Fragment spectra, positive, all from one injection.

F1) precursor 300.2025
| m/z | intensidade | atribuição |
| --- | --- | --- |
| 89.060 | 1.000 | C4H9O2+ (piece *CCOCCO) |
| 85.029 | 0.518 | C4H5O2+ |
| 133.086 | 0.488 | C6H13O3+ (piece *CCOCCOCCO) |
| 138.054 | 0.124 |  |
| 170.027 | 0.105 |  |
| 283.175 | 0.099 |  |
| 177.113 | 0.091 |  |
| 90.065 | 0.085 |  |
| 95.088 | 0.071 |  |
| 139.072 | 0.067 |  |
| 141.091 | 0.062 | C8H13O2+ |
| 178.120 | 0.051 |  |
| 142.016 | 0.050 |  |
| 97.992 | 0.047 |  |
| 91.055 | 0.046 | C7H7+ |
Best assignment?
[M+NH4]+ of C12H26O7, probably Hexaethylene glycol, OCCOCCOCCOCCOCCOCCO. Class: Organooxygen compounds. This scan alone may not settle the call. Confidence 0.82. tR 2.3 min.
Ranked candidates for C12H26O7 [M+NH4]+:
Hexaethylene glycol, OCCOCCOCCOCCOCCOCCO 82%
something else 18%

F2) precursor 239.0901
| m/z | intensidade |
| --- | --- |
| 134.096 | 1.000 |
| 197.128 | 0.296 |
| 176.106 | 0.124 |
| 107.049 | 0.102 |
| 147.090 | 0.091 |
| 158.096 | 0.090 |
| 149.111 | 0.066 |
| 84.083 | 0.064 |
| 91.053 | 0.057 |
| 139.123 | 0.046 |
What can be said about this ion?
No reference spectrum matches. Formula: undetermined. Mass differences fit C5H8O4 to 107.049. Small ions: 134.096 C9H12N+. tR 2.6 min.

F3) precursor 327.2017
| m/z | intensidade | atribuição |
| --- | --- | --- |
| 89.061 | 1.000 | C4H9O2+ (piece *CCOCCO) |
| 133.086 | 0.446 | C6H13O3+ (piece *CCOCCOCCO) |
| 99.044 | 0.175 | C5H7O2+ |
| 85.029 | 0.160 | C4H5O2+ |
| 145.086 | 0.158 | C7H13O3+ |
| 103.039 | 0.148 | C4H7O3+ |
| 154.085 | 0.148 |  |
| 325.123 | 0.147 |  |
| 101.060 | 0.096 | C5H9O2+ |
| 155.117 | 0.093 |  |
| 141.018 | 0.082 | C6H5O4+ |
| 177.111 | 0.081 |  |
| 113.023 | 0.078 | C5H5O3+ |
| 152.072 | 0.075 |  |
| 119.088 | 0.069 |  |
| 225.105 | 0.056 |  |
| 175.124 | 0.052 |  |
| 210.112 | 0.047 |  |
| 147.083 | 0.046 |  |
| 247.057 | 0.045 |  |
| 181.103 | 0.045 |  |
| 149.094 | 0.044 |  |
What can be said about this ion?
[M+H]+ of C14H30O8, probably heptaethylene glycol, OCCOCCOCCOCCOCCOCCOCCO. Class: Organooxygen compounds. Confidence 0.81. tR 2.7 min.
Ranked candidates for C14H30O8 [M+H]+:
heptaethylene glycol, OCCOCCOCCOCCOCCOCCOCCO 81%
something else 19%

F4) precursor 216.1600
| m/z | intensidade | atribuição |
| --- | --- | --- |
| 112.112 | 1.000 | C7H14N+ |
| 158.118 | 0.597 | C8H16NO2+ loss of C3H6O |
| 128.143 | 0.351 |  |
| 95.086 | 0.315 | C7H11+ |
| 91.056 | 0.132 |  |
| 160.075 | 0.114 |  |
| 170.153 | 0.112 |  |
| 129.149 | 0.058 |  |
| 117.070 | 0.047 | C9H9+ loss of C2H13NO3 |
| 113.117 | 0.047 |  |
| 137.096 | 0.045 | C9H13O+ loss of C2H9NO2 |
| 119.085 | 0.042 |  |
| 172.112 | 0.042 |  |
| 69.070 | 0.042 | C5H9+ |
Best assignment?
Ion C11H22NO3+, likely [M+H]+ of C11H21NO3; structure open. Class: Carboxylic acids and derivatives. Confidence 0.88. tR 2.8 min.

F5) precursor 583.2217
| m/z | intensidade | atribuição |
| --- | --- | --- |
| 407.190 | 1.000 | C16H32NaO10+ |
| 408.193 | 0.205 |  |
| 583.220 | 0.138 | precursor |
| 302.124 | 0.125 |  |
| 141.019 | 0.082 | C6H5O4+ |
| 194.066 | 0.074 |  |
| 159.030 | 0.065 | C6H7O5+ |
| 319.128 | 0.058 |  |
| 300.135 | 0.053 |  |
| 249.079 | 0.050 |  |
| 409.196 | 0.046 |  |
| 349.187 | 0.042 | C16H29O8+ |
| 282.124 | 0.023 |  |
| 298.107 | 0.022 |  |
What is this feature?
Ion C22H40NaO16+, likely [M+Na]+ of C22H40O16; structure open. Another ion of the same compound would help confirm this. Confidence 0.76. tR 2.8 min.

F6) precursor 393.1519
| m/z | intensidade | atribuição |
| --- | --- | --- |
| 216.088 | 1.000 |  |
| 300.110 | 0.667 | C14H14N5O3+ loss of C2H7NO3 |
| 240.089 | 0.578 | C12H10N5O+ |
| 167.107 | 0.162 | C10H15O2+ |
| 217.091 | 0.122 |  |
| 149.096 | 0.118 | C10H13O+ |
| 179.107 | 0.104 | C11H15O2+ |
| 246.099 | 0.102 |  |
| 197.118 | 0.089 | C11H17O3+ |
| 230.102 | 0.086 |  |
| 241.090 | 0.084 |  |
| 107.087 | 0.078 | C8H11+ |
| 219.101 | 0.074 |  |
| 135.118 | 0.074 | C10H15+ |
| 121.100 | 0.073 |  |
| 301.108 | 0.072 |  |
| 139.110 | 0.070 |  |
| 141.017 | 0.068 |  |
| 258.104 | 0.059 |  |
| 81.071 | 0.058 | C6H9+ |
| 218.102 | 0.055 |  |
| 180.110 | 0.054 |  |
Annotation?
Tentatively COC(=O)NC(C(=O)OC)C(O)Cc1c(C)nc2n(C)c3nc[nH]c3c(=O)n12 (C16H20N6O6, [M+H]+). Confidence 0.62. tR 2.8 min.
Ranked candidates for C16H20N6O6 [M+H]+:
COC(=O)NC(C(=O)OC)C(O)Cc1c(C)nc2n(C)c3nc[nH]c3c(=O)n12 62%
COC(=O)NC(CC(O)c1c(C)nc2n(C)c3nc[nH]c3c(=O)n12)C(=O)OC (in silico) 3%
something else 35%

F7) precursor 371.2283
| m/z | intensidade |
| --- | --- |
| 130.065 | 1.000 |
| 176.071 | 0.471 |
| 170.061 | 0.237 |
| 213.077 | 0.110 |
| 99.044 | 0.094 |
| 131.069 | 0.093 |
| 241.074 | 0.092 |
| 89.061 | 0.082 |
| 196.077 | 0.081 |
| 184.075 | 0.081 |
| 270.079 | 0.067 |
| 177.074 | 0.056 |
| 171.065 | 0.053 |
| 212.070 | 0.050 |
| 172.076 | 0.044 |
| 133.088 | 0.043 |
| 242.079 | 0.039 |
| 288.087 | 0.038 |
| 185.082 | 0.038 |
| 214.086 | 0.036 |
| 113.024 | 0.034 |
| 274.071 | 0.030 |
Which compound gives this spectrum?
Ion formula probably C16H35O9+. This scan alone may not settle the call. Some main peaks are unassigned, so the spectrum may be mixed. tR 2.9 min.

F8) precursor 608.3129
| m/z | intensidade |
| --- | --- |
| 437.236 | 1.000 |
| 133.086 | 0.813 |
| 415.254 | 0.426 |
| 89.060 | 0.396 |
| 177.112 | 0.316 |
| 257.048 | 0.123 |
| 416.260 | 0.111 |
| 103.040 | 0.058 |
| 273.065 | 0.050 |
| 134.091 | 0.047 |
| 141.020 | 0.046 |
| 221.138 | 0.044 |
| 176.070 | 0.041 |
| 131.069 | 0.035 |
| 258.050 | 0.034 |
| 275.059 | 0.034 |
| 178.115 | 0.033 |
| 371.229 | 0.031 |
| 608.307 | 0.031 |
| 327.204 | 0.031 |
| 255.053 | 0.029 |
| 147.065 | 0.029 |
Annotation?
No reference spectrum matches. Formula: undetermined. Small ions: 133.086 C6H13O3+, 103.040 C4H7O3+, 89.060 C4H9O2+. Often a marker: 133.086 (polyethylene glycol unit), 89.060 (polyethylene glycol unit); isomers are possible. tR 2.9 min.

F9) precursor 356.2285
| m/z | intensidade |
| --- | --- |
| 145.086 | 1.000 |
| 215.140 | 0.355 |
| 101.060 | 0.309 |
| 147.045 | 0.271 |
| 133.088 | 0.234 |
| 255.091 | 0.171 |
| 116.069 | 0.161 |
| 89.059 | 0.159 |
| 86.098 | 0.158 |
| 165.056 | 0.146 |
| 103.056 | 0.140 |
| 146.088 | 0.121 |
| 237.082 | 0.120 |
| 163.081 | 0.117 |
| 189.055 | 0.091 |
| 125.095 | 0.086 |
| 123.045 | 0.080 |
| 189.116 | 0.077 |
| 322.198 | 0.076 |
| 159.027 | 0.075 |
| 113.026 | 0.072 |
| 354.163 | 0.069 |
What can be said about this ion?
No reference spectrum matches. Formula: undetermined. Small ions: 145.086 C7H13O3+, 123.045 C7H7O2+. tR 3.0 min.

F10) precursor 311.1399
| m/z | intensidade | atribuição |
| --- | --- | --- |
| 130.065 | 1.000 | C9H8N+ |
| 234.092 | 0.738 | C16H12NO+ loss of C2H7NO2 |
| 107.050 | 0.704 | C7H7O+ |
| 188.071 | 0.466 | C11H10NO2+ |
| 146.061 | 0.318 | C9H8NO+ |
| 206.098 | 0.181 | C15H12N+ |
| 170.059 | 0.171 |  |
| 144.082 | 0.146 | C10H10N+ |
| 235.097 | 0.124 |  |
| 189.075 | 0.121 |  |
| 147.067 | 0.108 |  |
| 207.105 | 0.099 |  |
| 120.081 | 0.097 | C8H10N+ |
| 248.106 | 0.094 |  |
| 158.060 | 0.092 | C10H8NO+ |
| 155.070 | 0.089 | C8H11O3+ |
| 216.080 | 0.087 |  |
| 154.067 | 0.086 |  |
| 131.072 | 0.085 |  |
| 159.093 | 0.084 | C10H11N2+ |
| 233.085 | 0.076 |  |
| 222.092 | 0.074 | C15H12NO+ loss of C3H7NO2 |
What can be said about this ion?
Tentatively O=C(O)C(Cc1c[nH]c2ccccc12)NCc1ccc(O)cc1 or a related isomer (C18H18N2O3, [M+H]+). Confidence 0.51. tR 3.0 min.
Ranked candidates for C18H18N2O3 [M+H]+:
O=C(O)C(Cc1c[nH]c2ccccc12)NCc1ccc(O)cc1 28%
O=C(O)C(Cc1c[nH]c2ccccc12)NCc1ccccc1O 4%
something else 68%

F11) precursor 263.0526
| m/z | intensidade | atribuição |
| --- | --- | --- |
| 122.027 | 1.000 | C3H8NO2S+ |
| 130.050 | 0.636 | C5H8NO3+ (piece *CC(NC(C)=O)C(=O)O) |
| 84.045 | 0.469 | C4H6NO+ |
| 76.023 | 0.347 | C2H6NS+ |
| 105.001 | 0.276 | C3H5O2S+ |
| 134.009 | 0.191 | C4H8NS2+ (piece *SC(=S)NCC=C) |
| 88.040 | 0.143 | C3H6NO2+ |
| 100.022 | 0.137 | C4H6NS+ (piece *C(=S)NCC=C) |
| 163.984 | 0.134 | C4H6NO2S2+ loss of C5H9NO |
| 86.991 | 0.100 | C3H3OS+ |
| 204.016 | 0.092 | C7H10NO2S2+ (piece *C(CSC(=S)NCC=C)C(=O)O) |
| 164.037 | 0.084 | C5H10NO3S+ (piece *SCC(NC(C)=O)C(=O)O) |
| 118.032 | 0.073 | C4H8NOS+ |
| 117.977 | 0.070 | C3H4NS2+ |
| 131.055 | 0.057 |  |
| 146.028 | 0.050 | C5H8NO2S+ |
| 124.023 | 0.044 | C6H6NS+ |
| 141.049 | 0.038 |  |
| 123.030 | 0.031 |  |
| 112.041 | 0.031 |  |
| 85.047 | 0.026 |  |
| 67.043 | 0.020 |  |
Identity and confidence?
[M+H]+ of C9H14N2O3S2, probably N-Acetyl-S-(N-allylthiocarbamoyl)-cysteine, C=CCNC(=S)SCC(NC(C)=O)C(=O)O. Class: Carboxylic acids and derivatives. Confidence 0.72. tR 3.1 min.
Ranked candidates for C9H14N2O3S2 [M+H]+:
N-Acetyl-S-(N-allylthiocarbamoyl)-cysteine, C=CCNC(=S)SCC(NC(C)=O)C(=O)O 72%
something else 28%

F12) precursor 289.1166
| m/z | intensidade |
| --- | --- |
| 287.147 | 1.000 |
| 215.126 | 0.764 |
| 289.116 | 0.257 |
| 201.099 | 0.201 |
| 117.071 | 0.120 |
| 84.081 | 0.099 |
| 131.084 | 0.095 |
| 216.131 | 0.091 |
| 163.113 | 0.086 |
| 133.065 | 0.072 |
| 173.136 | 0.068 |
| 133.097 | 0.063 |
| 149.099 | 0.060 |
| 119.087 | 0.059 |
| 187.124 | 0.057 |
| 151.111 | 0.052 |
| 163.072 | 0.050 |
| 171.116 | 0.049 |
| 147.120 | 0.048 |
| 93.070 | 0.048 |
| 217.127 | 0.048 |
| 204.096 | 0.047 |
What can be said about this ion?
The ion is C13H18N2NaO4+. This scan alone may not settle the call. tR 3.3 min.

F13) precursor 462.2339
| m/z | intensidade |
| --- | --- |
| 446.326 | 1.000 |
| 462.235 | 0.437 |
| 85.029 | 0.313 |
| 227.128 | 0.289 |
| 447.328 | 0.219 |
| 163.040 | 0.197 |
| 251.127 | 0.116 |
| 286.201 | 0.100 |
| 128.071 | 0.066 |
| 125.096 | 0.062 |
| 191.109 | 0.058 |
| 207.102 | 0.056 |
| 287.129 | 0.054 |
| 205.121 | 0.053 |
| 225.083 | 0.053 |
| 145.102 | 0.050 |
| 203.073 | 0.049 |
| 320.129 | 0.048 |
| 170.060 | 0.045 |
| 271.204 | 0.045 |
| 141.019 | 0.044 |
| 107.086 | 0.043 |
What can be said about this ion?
The ion is C21H36NO10+. This scan alone may not settle the call. tR 3.4 min.

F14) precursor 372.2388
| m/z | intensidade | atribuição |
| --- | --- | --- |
| 372.239 | 1.000 | precursor |
| 133.101 | 0.469 | C10H13+ |
| 151.112 | 0.277 | C10H15O+ |
| 123.117 | 0.274 | C9H15+ |
| 81.070 | 0.270 | C6H9+ |
| 107.086 | 0.213 | C8H11+ |
| 144.102 | 0.210 | C7H14NO2+ |
| 85.029 | 0.155 | C4H5O2+ |
| 105.070 | 0.138 | C8H9+ |
| 125.097 | 0.126 | C8H13O+ |
| 169.124 | 0.114 | C10H17O2+ |
| 109.102 | 0.105 | C8H13+ |
| 91.055 | 0.100 | C7H7+ |
| 121.102 | 0.100 | C9H13+ |
| 213.077 | 0.093 | C10H13O5+ |
| 295.155 | 0.085 | C16H23O5+ loss of C3H11NO |
| 239.091 | 0.071 |  |
| 134.105 | 0.058 |  |
| 147.117 | 0.057 | C11H15+ |
| 93.069 | 0.050 | C7H9+ |
| 197.117 | 0.043 |  |
| 109.066 | 0.040 | C7H9O+ |
Best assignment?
Ion C19H34NO6+, likely [M+H]+ of C19H33NO6; structure open. Confidence 0.86. tR 3.5 min.

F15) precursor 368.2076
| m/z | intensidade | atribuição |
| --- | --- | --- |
| 119.086 | 1.000 | C9H11+ |
| 368.207 | 0.735 | precursor |
| 85.029 | 0.529 | C4H5O2+ |
| 147.081 | 0.371 | C10H11O+ |
| 161.096 | 0.368 | C11H13O+ |
| 133.101 | 0.240 | C10H13+ |
| 189.091 | 0.215 | C12H13O2+ |
| 144.102 | 0.212 | C7H14NO2+ |
| 171.080 | 0.183 | C12H11O+ |
| 105.071 | 0.166 | C8H9+ |
| 168.103 | 0.165 | C9H14NO2+ |
| 180.103 | 0.165 | C10H14NO2+ |
| 181.106 | 0.138 |  |
| 117.072 | 0.135 |  |
| 193.120 | 0.129 |  |
| 217.034 | 0.126 |  |
| 129.073 | 0.121 |  |
| 165.093 | 0.115 |  |
| 199.023 | 0.114 |  |
| 179.106 | 0.108 | C11H15O2+ |
| 145.103 | 0.102 |  |
| 143.088 | 0.094 |  |
Which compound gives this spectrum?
Ion C19H30NO6+, likely [M+H]+ of C19H29NO6; structure open. Confidence 0.83. tR 3.5 min.

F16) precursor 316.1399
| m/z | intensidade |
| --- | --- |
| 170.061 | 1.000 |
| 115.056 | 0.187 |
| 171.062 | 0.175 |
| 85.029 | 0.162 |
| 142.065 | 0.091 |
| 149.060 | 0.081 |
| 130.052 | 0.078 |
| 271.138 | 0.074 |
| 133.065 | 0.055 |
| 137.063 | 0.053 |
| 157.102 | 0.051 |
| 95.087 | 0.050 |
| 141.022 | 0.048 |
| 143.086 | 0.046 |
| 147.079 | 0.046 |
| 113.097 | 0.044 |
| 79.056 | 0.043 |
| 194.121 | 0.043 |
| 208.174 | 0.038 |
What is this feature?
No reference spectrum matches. Formula: undetermined. Small ions: 85.029 C4H5O2+. tR 3.5 min.

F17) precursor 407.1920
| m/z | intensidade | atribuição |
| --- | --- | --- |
| 149.133 | 1.000 | C11H17+ |
| 197.081 | 0.281 | C10H13O4+ |
| 195.139 | 0.198 | C12H19O2+ |
| 167.143 | 0.181 | C11H19O+ |
| 93.070 | 0.171 | C7H9+ |
| 135.118 | 0.170 | C10H15+ |
| 107.086 | 0.164 | C8H11+ |
| 141.019 | 0.146 | C6H5O4+ |
| 177.128 | 0.146 | C12H17O+ |
| 133.101 | 0.111 |  |
| 121.102 | 0.097 | C9H13+ |
| 151.112 | 0.097 | C10H15O+ |
| 111.044 | 0.095 | C6H7O2+ |
| 405.247 | 0.094 |  |
| 99.080 | 0.073 | C6H11O+ |
| 150.138 | 0.073 |  |
| 81.071 | 0.067 | C6H9+ |
| 153.056 | 0.066 | C8H9O3+ |
| 213.149 | 0.061 | C12H21O3+ |
| 95.086 | 0.059 | C7H11+ |
| 198.085 | 0.047 |  |
| 159.118 | 0.046 |  |
Annotation?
Ion C18H31O10+, likely [M+H]+ of C18H30O10; structure open. Confidence 0.90. tR 3.6 min.

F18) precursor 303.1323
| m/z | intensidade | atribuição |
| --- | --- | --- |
| 180.103 | 1.000 | C10H14NO2+ |
| 257.130 | 0.505 |  |
| 159.030 | 0.274 | C7H6NNaO2+• |
| 119.087 | 0.247 | C9H11+ |
| 229.135 | 0.247 | C14H17N2O+ loss of H3NaO3 |
| 221.119 | 0.222 |  |
| 245.164 | 0.210 |  |
| 124.077 | 0.189 | C7H10NO+ |
| 303.131 | 0.185 | precursor |
| 138.091 | 0.177 | C8H12NO+ |
| 207.103 | 0.164 | C12H15O3+ loss of C2H5N2NaO |
| 147.117 | 0.151 | C11H15+ |
| 164.068 | 0.146 | C7H11NNaO2+ |
| 108.081 | 0.141 | C7H10N+ |
| 121.090 | 0.141 |  |
| 230.124 | 0.126 |  |
| 157.103 | 0.123 | C12H13+ |
| 161.097 | 0.120 | C11H13O+ |
| 258.113 | 0.113 |  |
| 95.086 | 0.113 | C7H11+ |
| 137.095 | 0.107 | C7H14NaO+ |
| 165.129 | 0.105 |  |
What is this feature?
Ion formula probably C14H20N2NaO4+. Another ion of the same compound would help confirm this. Confidence 0.90. tR 3.7 min.

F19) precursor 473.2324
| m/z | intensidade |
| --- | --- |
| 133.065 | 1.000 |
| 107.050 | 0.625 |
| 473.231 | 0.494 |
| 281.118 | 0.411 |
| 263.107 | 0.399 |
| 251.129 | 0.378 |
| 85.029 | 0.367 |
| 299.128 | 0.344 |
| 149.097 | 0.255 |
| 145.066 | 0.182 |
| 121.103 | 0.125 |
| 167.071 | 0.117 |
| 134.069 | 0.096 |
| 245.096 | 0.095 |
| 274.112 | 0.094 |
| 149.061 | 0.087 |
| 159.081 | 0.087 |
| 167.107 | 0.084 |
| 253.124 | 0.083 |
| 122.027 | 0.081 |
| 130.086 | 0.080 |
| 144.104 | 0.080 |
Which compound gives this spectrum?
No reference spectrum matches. Formula: undetermined. Small ions: 149.097 C10H13O+, 107.050 C7H7O+, 85.029 C4H5O2+. tR 3.8 min.

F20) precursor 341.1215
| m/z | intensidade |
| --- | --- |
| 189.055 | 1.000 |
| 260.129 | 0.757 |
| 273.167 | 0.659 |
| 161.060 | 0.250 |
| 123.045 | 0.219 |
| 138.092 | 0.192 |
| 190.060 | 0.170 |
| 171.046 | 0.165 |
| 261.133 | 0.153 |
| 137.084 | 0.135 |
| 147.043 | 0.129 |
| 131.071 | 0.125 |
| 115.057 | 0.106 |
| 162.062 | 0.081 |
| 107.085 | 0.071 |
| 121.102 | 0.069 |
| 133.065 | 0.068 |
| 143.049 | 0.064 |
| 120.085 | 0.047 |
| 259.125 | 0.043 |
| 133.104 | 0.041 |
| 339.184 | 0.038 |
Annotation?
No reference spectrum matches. Formula: undetermined. Small ions: 138.092 C8H12NO+, 131.071 C6H11O3+, 123.045 C7H7O2+, 107.085 C8H11+. tR 3.8 min.

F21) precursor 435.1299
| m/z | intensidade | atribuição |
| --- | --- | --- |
| 149.060 | 1.000 | C9H9O2+ |
| 121.065 | 0.378 | C8H9O+ |
| 165.055 | 0.268 | C9H9O3+ |
| 259.097 | 0.254 | C15H15O4+ |
| 150.063 | 0.105 |  |
| 135.117 | 0.094 | C10H15+ |
| 137.060 | 0.094 | C8H9O2+ |
| 213.091 | 0.064 | C14H13O2+ |
| 241.086 | 0.056 | C15H13O3+ |
| 260.100 | 0.054 |  |
| 259.143 | 0.049 |  |
| 133.102 | 0.040 | C10H13+ |
| 166.060 | 0.026 |  |
| 122.069 | 0.026 |  |
| 147.117 | 0.024 |  |
| 119.051 | 0.023 |  |
| 81.071 | 0.022 |  |
Best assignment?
Ion C21H23O10+, likely [M+H]+ of C21H22O10; structure open. Confidence 0.88. tR 3.9 min.
Ranked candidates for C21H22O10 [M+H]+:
CC(C(=O)c1ccc(OC2OC(C(=O)O)C(O)C(O)C2O)cc1O)c1ccc(O)cc1 33%
something else 67%

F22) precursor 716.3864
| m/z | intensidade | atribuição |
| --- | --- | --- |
| 204.087 | 1.000 | C8H14NO5+ |
| 138.056 | 0.669 | C7H8NO2+ |
| 168.066 | 0.365 | C8H10NO3+ |
| 186.077 | 0.361 | C8H12NO4+ |
| 126.055 | 0.200 | C6H8NO2+ |
| 141.018 | 0.145 |  |
| 283.244 | 0.122 | C21H31+ |
| 144.066 | 0.109 | C6H10NO3+ |
| 301.253 | 0.104 | C21H33O+ |
| 310.202 | 0.089 | C17H28NO4+ |
| 169.070 | 0.081 |  |
| 321.176 | 0.068 |  |
| 295.160 | 0.056 |  |
| 179.180 | 0.055 | C13H23+ |
| 205.090 | 0.053 |  |
| 222.100 | 0.051 |  |
| 284.249 | 0.044 |  |
| 161.134 | 0.040 |  |
| 139.062 | 0.037 |  |
| 147.116 | 0.037 |  |
| 187.083 | 0.036 |  |
| 517.203 | 0.035 |  |
Which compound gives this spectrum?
Ion formula probably C35H58NO14+. Confidence 0.74. tR 4.0 min.

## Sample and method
Sample origin: Homo sapiens
Acquired on: maXis
Preparation in this study: Swabs extracted in 90% ethanol; samples injected in 50% MeOH with 1 uM sulfadimethoxine; C18 reversed-phase UHPLC on a Bruker maXis Impact, positive mode MS/MS.
Study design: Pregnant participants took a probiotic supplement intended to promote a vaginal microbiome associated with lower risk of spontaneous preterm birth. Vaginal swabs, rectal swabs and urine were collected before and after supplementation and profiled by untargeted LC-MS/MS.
Clinical group: pregnant
Treatment: before probiotic supplement
Method: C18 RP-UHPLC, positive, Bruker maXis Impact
Material: urine
Data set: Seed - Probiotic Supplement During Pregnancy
